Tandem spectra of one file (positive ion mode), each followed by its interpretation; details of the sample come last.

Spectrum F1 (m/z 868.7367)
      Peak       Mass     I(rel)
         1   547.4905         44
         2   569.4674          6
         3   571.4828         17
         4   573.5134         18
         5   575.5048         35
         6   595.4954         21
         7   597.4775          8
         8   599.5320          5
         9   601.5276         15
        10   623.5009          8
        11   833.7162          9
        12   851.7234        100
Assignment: Peaks explained: 623.5009 C41H67O4+, 575.5048 C37H67O4+. Ion formula probably C55H98NO6+. Retention time: 1587 s.

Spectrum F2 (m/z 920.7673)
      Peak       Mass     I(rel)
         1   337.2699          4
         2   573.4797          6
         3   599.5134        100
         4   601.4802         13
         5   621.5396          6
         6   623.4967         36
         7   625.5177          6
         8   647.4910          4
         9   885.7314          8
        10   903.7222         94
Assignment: The ion is C59H102NO6+. Retention time: 1593 s.

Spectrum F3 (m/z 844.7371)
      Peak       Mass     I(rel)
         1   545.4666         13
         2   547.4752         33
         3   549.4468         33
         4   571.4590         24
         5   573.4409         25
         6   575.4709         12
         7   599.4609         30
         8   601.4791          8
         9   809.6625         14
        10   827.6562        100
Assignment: Ion formula probably C53H98NO6+. A better scan would help confirm this. Some main peaks are unassigned, so the spectrum may be mixed. Retention time: 1601 s.

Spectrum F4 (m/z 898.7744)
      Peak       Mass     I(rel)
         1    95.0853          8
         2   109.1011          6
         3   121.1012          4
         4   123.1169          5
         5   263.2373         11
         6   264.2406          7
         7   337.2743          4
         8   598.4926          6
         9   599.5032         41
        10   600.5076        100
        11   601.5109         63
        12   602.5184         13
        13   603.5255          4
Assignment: The ion is C57H102NO6+. The selected precursor is its M+2 isotope peak. Retention time: 1602 s.

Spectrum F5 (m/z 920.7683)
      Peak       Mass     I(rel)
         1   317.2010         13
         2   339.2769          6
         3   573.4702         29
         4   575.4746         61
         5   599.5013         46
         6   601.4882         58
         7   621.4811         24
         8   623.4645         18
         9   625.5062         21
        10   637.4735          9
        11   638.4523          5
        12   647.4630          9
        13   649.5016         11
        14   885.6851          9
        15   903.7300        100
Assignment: The ion is C59H102NO6+. Retention time: 1602 s.

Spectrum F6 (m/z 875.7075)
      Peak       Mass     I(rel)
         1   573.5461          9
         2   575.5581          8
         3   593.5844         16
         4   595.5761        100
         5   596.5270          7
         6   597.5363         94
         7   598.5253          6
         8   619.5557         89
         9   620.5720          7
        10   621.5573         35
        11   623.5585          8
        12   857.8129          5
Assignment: Ion C55H96NaO6+, likely [M+Na]+ of C55H96O6; structure open. Likely class: Glycerolipids. A better scan would help confirm this. Retention time: 1604 s.

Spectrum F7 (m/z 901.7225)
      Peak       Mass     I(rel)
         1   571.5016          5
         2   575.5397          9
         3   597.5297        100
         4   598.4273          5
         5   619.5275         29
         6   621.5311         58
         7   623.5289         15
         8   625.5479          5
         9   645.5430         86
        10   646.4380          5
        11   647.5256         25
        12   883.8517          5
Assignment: The ion is C57H98NaO6+. A better scan would help confirm this. Retention time: 1617 s.

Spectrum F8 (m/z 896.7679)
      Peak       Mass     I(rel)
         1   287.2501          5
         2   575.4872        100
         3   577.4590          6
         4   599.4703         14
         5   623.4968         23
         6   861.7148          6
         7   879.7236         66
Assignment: The ion is C57H102NO6+. Retention time: 1620 s.

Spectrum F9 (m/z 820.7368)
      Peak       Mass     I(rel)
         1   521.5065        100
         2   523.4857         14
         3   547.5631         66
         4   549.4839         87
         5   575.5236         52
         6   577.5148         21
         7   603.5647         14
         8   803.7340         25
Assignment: The ion is C51H98NO6+. A better scan would help confirm this. Retention time: 1620 s.

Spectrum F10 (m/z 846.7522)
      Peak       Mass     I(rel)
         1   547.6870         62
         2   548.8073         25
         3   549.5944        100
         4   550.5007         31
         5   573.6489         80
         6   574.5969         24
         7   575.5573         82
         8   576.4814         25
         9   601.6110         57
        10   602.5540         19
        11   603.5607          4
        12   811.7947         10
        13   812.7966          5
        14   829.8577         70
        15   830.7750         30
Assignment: Ion formula probably C53H100NO6+. Retention time: 1622 s.

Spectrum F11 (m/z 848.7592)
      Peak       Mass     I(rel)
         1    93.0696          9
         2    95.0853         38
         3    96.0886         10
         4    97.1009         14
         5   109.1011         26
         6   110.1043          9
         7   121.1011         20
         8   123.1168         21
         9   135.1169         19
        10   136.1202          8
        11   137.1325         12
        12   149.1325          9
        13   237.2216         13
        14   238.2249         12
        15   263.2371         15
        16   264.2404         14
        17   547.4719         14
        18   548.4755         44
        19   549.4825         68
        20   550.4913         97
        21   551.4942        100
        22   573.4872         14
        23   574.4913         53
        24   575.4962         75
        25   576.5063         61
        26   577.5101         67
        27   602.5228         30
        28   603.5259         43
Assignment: The ion is C53H100NO6+. The selected precursor is its M+2 isotope peak. Retention time: 1622 s.

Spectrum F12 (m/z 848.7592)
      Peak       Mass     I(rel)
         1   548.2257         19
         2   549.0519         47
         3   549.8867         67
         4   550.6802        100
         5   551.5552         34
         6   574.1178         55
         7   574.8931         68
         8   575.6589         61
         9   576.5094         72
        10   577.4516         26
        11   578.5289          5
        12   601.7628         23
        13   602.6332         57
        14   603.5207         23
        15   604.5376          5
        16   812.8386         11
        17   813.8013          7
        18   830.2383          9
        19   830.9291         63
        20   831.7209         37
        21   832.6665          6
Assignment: The ion is C53H100NO6+. The selected precursor is its M+2 isotope peak. Retention time: 1623 s.

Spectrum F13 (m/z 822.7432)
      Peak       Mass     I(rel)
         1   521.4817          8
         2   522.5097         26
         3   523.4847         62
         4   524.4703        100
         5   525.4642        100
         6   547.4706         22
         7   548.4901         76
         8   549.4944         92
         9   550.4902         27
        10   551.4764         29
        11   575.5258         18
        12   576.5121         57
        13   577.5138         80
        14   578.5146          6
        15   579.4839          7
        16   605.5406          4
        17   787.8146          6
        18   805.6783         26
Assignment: Ion formula probably C51H98NO6+. The selected precursor is its M+2 isotope peak. Retention time: 1625 s.

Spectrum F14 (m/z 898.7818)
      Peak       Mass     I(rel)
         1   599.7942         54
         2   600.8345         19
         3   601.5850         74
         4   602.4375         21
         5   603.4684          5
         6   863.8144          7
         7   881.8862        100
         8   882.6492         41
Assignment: The ion is C57H104NO6+. A better scan would help confirm this. Some main peaks are unassigned, so the spectrum may be mixed. Retention time: 1626 s.

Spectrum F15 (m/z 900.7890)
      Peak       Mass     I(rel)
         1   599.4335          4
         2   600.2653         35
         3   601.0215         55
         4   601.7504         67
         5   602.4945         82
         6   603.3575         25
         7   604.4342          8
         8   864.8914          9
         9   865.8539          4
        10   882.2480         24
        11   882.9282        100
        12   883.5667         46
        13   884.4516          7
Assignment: The ion is C57H104NO6+. The selected precursor is its M+2 isotope peak. Retention time: 1627 s.

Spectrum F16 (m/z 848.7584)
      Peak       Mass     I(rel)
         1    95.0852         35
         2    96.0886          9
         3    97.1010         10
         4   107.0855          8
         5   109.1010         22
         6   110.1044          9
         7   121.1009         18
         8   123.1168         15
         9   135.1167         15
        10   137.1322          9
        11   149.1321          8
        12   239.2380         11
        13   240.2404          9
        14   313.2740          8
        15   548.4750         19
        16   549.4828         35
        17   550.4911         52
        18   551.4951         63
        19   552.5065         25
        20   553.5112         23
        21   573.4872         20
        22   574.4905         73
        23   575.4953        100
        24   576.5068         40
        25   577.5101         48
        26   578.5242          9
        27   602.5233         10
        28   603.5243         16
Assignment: Ion formula probably C53H100NO6+. The selected precursor is its M+2 isotope peak. Retention time: 1631 s.

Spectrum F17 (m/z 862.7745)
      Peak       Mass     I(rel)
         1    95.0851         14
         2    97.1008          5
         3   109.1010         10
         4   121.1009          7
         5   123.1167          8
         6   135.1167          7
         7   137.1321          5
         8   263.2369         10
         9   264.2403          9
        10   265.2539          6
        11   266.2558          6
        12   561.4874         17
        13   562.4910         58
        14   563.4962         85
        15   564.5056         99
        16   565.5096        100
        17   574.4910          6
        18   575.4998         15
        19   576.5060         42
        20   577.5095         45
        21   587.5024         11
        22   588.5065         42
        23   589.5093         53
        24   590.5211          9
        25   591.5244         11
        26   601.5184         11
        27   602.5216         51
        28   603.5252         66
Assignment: Ion formula probably C54H102NO6+. The selected precursor is its M+2 isotope peak. Retention time: 1641 s.

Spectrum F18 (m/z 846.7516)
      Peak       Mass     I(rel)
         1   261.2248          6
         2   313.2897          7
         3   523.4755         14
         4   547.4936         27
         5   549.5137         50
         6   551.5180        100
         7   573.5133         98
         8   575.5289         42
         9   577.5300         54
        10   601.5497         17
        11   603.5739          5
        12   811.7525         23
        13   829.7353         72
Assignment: Ion formula probably C53H100NO6+. Retention time: 1642 s.

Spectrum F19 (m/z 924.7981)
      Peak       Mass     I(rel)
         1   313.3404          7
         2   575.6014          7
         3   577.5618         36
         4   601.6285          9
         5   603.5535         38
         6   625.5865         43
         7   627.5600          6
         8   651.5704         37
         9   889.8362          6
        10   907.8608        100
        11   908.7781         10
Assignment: Ion formula probably C59H106NO6+. Retention time: 1643 s.

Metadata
Source: Homo sapiens
Method: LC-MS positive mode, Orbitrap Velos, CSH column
Extract: modified Folch chloroform/methanol
Material: plasma
Title: From prevention to disease perturbations: A multi-omic assessment of exercise and myocardial infarctions
